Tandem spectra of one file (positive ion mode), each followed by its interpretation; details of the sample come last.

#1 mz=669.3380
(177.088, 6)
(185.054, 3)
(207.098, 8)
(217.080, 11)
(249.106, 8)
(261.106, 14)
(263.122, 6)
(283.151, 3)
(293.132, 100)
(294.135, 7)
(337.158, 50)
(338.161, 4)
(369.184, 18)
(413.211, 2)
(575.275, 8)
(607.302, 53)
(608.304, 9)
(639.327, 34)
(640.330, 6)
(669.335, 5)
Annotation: Tentative composition C24H46N12NaO9+. tR 4.8 min.
Ranked candidates for C24H46N12O9 [M+Na]+: COCN(COC)c1nc(NCOCNc2nc(N(COC)COC)nc(N(COC)COC)n2)nc(N(COC)COC)n1, p=0.18; other, p=0.82

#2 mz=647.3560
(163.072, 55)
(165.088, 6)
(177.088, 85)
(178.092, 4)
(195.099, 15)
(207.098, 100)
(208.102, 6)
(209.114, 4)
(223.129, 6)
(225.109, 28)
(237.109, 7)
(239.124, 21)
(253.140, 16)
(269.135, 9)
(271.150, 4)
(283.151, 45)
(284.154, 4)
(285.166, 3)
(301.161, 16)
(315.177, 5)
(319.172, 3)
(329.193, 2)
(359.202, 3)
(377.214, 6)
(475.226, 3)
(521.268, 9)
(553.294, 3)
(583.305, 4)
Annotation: Tentative composition C24H47N12O9+. tR 4.8 min.
Ranked candidates for C24H46N12O9 [M+H]+: COCN(COC)c1nc(NCOCNc2nc(N(COC)COC)nc(N(COC)COC)n2)nc(N(COC)COC)n1, p=0.33; other, p=0.67

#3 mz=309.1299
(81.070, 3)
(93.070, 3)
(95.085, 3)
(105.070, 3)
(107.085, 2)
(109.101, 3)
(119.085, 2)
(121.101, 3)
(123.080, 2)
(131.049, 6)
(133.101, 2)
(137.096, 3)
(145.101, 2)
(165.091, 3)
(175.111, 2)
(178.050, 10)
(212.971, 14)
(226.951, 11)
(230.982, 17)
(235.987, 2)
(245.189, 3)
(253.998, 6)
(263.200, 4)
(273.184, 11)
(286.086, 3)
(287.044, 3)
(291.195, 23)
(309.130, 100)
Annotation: Tentative composition C14H22NaO6+. A better scan would help confirm this. tR 4.9 min.

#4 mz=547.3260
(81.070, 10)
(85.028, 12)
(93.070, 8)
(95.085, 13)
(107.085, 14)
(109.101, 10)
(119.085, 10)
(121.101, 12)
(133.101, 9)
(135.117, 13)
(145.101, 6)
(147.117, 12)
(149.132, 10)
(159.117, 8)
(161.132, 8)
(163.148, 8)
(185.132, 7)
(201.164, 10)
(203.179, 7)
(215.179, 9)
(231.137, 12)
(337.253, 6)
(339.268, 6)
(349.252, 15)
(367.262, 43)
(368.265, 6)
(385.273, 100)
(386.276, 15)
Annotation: C31H47O8+; most likely C31H46O8 as [M+H]+. No structure assigned. tR 4.9 min.

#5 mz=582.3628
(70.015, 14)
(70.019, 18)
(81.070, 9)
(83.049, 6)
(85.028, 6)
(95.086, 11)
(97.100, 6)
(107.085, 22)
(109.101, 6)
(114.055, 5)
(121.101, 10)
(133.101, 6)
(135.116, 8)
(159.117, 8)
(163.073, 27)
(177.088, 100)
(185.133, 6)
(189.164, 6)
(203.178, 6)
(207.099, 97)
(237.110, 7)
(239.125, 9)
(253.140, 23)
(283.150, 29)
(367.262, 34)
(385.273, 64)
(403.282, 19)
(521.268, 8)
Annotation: Ion formula C31H52NO9+; adduct and structure open. A better scan would help confirm this. Much of the strong signal is not assigned to this ion. tR 4.9 min.

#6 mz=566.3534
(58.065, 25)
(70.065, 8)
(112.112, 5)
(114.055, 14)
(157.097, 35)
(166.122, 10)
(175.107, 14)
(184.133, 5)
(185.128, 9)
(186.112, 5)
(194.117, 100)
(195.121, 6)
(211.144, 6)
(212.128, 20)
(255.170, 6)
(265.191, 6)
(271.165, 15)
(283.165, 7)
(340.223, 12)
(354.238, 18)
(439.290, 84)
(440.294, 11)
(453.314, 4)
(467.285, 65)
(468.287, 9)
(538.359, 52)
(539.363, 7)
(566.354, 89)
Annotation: Tentatively CCC1OC(=O)CCNC(=O)C(C)N(C)C(=O)C(C(C)C)N(C)C(=O)C(C(C)CC)NC(=O)C2CCCN2C1=O or a related isomer (C28H47N5O7, [M+H]+). Likely class: Peptidomimetics. tR 4.9 min.

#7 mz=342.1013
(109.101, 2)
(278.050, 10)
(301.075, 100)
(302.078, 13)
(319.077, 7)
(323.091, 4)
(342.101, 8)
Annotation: Ranked ion formulas (unconfirmed): C17H22Cl2NO2+ (59% of fragment height). tR 5.0 min.

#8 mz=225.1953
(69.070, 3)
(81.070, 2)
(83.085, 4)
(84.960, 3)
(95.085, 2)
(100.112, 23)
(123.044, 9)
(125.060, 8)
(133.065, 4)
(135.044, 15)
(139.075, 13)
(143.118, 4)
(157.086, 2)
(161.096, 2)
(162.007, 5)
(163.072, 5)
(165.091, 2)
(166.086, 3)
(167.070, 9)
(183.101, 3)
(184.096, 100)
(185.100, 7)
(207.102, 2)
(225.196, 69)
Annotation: Tentative composition C13H25N2O+. Much of the strong signal is not assigned to this ion. tR 5.0 min.

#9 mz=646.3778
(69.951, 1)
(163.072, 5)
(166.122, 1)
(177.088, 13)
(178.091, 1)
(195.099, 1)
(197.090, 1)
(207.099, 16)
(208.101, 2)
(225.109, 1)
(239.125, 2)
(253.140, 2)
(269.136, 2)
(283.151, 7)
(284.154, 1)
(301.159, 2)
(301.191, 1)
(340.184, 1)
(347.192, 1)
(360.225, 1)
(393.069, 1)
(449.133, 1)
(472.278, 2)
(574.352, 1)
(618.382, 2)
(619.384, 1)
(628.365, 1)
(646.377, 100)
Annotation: Tentative composition C31H53N5NaO8+. A better scan would help confirm this. tR 5.0 min.

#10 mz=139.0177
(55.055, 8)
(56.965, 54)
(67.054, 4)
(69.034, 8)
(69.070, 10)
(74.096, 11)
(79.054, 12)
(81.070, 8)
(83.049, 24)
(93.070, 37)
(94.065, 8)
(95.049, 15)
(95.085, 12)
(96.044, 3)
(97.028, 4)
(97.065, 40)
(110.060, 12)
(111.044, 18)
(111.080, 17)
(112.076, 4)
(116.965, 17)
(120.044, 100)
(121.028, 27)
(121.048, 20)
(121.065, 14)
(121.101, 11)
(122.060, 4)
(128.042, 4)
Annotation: Reads as calcium adduct ion (CaC4H7N2O+). A better scan would help confirm this. tR 5.0 min.

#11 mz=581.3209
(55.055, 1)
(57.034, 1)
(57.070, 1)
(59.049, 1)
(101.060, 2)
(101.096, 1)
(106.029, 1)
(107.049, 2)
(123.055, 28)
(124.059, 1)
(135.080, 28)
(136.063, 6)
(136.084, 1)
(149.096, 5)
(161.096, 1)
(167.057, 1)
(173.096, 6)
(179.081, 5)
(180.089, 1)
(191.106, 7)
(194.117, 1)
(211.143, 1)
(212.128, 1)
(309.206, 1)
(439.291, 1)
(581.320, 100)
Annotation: C33H45N2O7+; most likely C33H45N2O7 as [M]+. No structure assigned. Likely class: Benzene and substituted derivatives. tR 5.1 min.

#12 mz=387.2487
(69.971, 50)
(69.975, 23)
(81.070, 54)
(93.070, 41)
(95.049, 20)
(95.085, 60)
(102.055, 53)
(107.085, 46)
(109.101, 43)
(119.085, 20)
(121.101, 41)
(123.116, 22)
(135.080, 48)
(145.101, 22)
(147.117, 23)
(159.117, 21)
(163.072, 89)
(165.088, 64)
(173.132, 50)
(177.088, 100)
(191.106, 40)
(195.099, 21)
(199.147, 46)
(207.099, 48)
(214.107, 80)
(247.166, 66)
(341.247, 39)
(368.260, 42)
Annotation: Low-mass fragments fit 173.132 C13H17+, 135.080 C9H11O+, 121.101 C9H13+, 109.101 C8H13+, 107.085 C8H11+, 102.055 C4H8NO2+, 95.085 C7H11+, 81.070 C6H9+. tR 5.1 min.

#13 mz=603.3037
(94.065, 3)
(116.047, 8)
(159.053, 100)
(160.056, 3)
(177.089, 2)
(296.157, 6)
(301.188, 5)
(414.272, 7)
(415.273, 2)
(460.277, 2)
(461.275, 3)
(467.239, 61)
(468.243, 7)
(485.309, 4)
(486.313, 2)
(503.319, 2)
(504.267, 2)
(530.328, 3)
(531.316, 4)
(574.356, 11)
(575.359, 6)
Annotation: Tentative composition C33H44N2NaO7+. This ion alone may not settle the call. tR 5.1 min.

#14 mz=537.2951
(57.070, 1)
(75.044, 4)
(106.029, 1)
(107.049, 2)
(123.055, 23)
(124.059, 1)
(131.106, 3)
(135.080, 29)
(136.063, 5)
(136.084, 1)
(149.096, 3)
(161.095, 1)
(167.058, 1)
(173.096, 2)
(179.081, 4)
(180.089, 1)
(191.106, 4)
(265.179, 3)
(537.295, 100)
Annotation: Tentative composition C31H41N2O6+. tR 5.1 min.

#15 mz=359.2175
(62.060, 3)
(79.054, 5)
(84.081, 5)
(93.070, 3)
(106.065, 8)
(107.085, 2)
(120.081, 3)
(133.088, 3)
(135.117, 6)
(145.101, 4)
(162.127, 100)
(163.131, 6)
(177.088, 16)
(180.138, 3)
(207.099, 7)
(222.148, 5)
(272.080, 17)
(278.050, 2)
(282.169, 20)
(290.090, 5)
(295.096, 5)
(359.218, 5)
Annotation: Tentative composition C17H31N2O6+. A better scan would help confirm this. tR 5.1 min.

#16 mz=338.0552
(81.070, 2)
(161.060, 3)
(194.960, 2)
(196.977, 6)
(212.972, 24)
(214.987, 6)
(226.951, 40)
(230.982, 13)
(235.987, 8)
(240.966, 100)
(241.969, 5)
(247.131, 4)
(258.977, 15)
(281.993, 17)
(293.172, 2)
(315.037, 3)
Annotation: Reads as inorganic or metal-containing ion. tR 5.1 min.

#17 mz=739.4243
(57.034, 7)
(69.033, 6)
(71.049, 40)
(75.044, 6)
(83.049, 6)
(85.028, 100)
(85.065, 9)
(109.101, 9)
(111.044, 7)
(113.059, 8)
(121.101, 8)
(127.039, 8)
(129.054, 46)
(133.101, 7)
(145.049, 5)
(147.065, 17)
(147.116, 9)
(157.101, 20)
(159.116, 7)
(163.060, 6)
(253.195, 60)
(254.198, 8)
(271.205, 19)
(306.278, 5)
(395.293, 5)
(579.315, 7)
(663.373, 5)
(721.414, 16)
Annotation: Tentatively CC1OC(OC2C(OC3CCC4(C)C(=CCC5C4CCC4(C)C5CC5OC6(CCC(CO)CO6)C(C)C54)C3)OC(CO)C(O)C2O)C(O)C(O)C1O or a related isomer (C39H62O13, [M+H]+). Likely class: Steroids and steroid derivatives. tR 5.1 min.

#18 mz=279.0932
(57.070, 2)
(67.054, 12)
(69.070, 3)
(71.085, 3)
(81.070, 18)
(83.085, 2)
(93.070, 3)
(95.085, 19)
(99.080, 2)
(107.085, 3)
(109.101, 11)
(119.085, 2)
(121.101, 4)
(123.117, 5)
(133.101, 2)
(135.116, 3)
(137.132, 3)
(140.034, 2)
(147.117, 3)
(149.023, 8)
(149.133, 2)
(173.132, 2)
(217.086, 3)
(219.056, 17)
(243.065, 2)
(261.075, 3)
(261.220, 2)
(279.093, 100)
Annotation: Ion formula C18H16OP+; adduct and structure open. tR 5.1 min.

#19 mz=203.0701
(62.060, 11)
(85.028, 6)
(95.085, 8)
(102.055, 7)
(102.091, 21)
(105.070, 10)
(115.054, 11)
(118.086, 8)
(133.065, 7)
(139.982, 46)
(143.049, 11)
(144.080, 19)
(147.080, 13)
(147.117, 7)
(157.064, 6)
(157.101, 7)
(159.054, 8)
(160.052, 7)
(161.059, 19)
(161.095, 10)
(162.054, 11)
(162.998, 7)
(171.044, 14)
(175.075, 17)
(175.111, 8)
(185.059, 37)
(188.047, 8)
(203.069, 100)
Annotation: Ion formula C12H11O3+; adduct and structure open. Possibly formed in the source. tR 5.2 min.

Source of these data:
Acquired on: Q Exactive
Sample: material: fungal culture extract; method: C18 reverse phase, positive ESI, Q Exactive; extract: ethyl acetate; time: 3 weeks; run type: medium control
Study: Chemical and Genetic Fungal Diversity
MassIVE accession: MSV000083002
